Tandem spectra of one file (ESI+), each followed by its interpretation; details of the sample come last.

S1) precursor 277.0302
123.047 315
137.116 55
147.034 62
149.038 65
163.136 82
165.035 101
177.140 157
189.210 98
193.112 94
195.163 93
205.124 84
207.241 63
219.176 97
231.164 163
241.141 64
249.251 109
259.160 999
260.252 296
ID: Ion formula probably C10H8F2KN4O+. This ion alone may not settle the call. RT 2.8 min.

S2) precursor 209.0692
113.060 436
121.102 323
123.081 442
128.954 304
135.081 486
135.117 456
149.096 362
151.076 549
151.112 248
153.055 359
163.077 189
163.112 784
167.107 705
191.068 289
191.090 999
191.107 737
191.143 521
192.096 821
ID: By mass alone: 153.055 C8H9O3+, 135.081 C9H11O+, 113.060 C6H9O2+. RT 2.8 min.

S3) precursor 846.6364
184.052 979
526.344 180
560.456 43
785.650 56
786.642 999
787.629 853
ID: Ion formula probably C48H90NNaO7P+. This ion alone may not settle the call. RT 21.9 min.

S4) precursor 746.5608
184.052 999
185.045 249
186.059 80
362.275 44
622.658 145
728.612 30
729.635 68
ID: Tentative formulas, best first: C41H82NO6P2+ (score 0.39, explains 62%). RT 18.1 min.

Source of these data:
Organism: Homo sapiens
Instrument: LTQ Velos ETD
Sample: material: blood plasma; method: LC-MS/MS lipidomics positive mode; clinical group: undiagnosed disease network participant (proband or relative)
Title: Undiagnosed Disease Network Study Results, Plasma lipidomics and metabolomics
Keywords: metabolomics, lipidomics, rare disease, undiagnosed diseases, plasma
